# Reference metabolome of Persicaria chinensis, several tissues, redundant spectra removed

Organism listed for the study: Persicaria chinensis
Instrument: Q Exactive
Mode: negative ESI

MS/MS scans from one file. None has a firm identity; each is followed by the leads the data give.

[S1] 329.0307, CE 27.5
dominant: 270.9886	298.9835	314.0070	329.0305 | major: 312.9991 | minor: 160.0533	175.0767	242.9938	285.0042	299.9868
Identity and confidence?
Tentatively 3,4'-Di-O-methylellagic acid, COc1cc2c(=O)oc3c(OC)c(O)cc4c(=O)oc(c1O)c2c34 or a related isomer (C16H10O8, [M-H]-). (p = 0.52).
Ranked candidates for C16H10O8 [M-H]-: COc1c(O)cc2c(=O)oc3c(OC)c(O)cc4c(=O)oc1c2c34 (0.08); 3,4'-Di-O-methylellagic acid, COc1cc2c(=O)oc3c(OC)c(O)cc4c(=O)oc(c1O)c2c34 (0.07); 2,3-Di-O-methylellagic acid, COc1cc2c(=O)oc3c(O)c(O)cc4c(=O)oc(c1OC)c2c34 (0.06); 4,4'-Di-O-methylellagic acid, COc1cc2c(=O)oc3c(O)c(OC)cc4c(=O)oc(c1O)c2c34 (0.03); something else (0.76)

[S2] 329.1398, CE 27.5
dominant: 160.0532 [C10H8O2-•]	175.0766 [C11H11O2-]	329.1392 [C19H21O5- (precursor)] | major: 121.0296 [C7H5O2-]	150.0325 [C8H6O3-•]	159.0454 [C10H7O2-]	161.0610 [C10H9O2-]	164.0481 [C9H8O3-•]	177.0560 [C10H9O3-]	178.0636 [C10H10O3-•]
What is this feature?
Tentatively Imperanene, COc1cc(C=CC(CO)Cc2ccc(O)c(OC)c2)ccc1O or a related isomer (C19H22O5, [M-H]-). (p = 0.51).
Ranked candidates for C19H22O5 [M-H]-: Imperanene, COc1cc(C=CC(CO)Cc2ccc(O)c(OC)c2)ccc1O (0.35); something else (0.65)

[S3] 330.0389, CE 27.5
dominant: 123.0453 [C7H7O2-]	132.0304 [C4H6NO4-]	135.0454 [C8H7O2-]	294.0624 [C13H12NO7- loss of HCl] | major: 71.0138 [C3H3O2-]	88.0405 [C3H6NO2-]	109.0296 [C6H5O2-]	115.0039 [C4H3O4-]	196.0616 [C9H10NO4-]	330.0391 [C13H13ClNO7- (precursor)]
What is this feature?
C13H13ClNO7-; most likely C13H14ClNO7 as [M-H]-. No structure assigned. (p = 0.80).
Ranked candidates for C13H13NO7 [M+Cl]-: N-Caffeoyl-aspartic acid, O=C(O)CC(NC(=O)C=Cc1ccc(O)c(O)c1)C(=O)O (0.19); something else (0.81)

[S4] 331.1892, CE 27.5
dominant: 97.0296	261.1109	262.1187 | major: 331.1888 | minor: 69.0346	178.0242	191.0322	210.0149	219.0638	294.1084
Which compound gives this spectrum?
Low-mass fragments fit 97.0296 C5H5O2-, 69.0346 C4H5O-. No confident formula. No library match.

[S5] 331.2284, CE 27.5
dominant: 299.2018 [C20H27O2- loss of CH4O] | major: 331.2278 [C21H31O3- (precursor)] | minor: 300.2051 | trace: 215.1074	228.1153	284.1771
Annotation?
C21H31O3-; most likely C21H32O3 as [M-H]-. No structure assigned. (p = 0.88)

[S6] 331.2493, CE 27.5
dominant: 331.2492 [C18H35O5- (precursor)] | minor: 127.1128 [C8H15O-]	157.1232 [C9H17O2-]	313.2388 [C18H33O4- loss of H2O]	329.2331 | trace: 125.0972 [C8H13O-]	155.1078 [C9H15O2-]	169.0139	171.1028 [C9H15O3-]	295.2269
Which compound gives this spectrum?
C18H35O5-; most likely C18H36O5 as [M-H]-. No structure assigned. Likely class: Fatty Acyls. (p = 0.98).
Ranked candidates for C18H36O5 [M-H]-: Isophloionolic acid, O=C(O)CCCCCCCC(O)C(O)CCCCCCCCO (0.30); 9,10,11-trihydroxyoctadecanoic acid, CCCCCCCC(O)C(O)C(O)CCCCCCCC(=O)O (0.19); 9,10,13-trihydroxystearic acid, CCCCCC(O)CCC(O)C(O)CCCCCCCC(=O)O (0.03); something else (0.48)

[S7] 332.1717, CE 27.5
dominant: 125.0249 [C6H5O3-]	151.0041	178.9989	245.0818 | major: 59.0138 [C2H3O2-]	107.0143	169.0148 [C7H5O5-]	177.0193 [C9H5O4-]	271.0248	317.0257
What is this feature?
Ion formula probably C15H26NO7-. (p = 0.61)

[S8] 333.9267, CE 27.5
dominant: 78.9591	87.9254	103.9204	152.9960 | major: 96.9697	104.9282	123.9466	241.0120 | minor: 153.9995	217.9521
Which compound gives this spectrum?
Reads as inorganic or metal-containing ion. (p = 0.80)
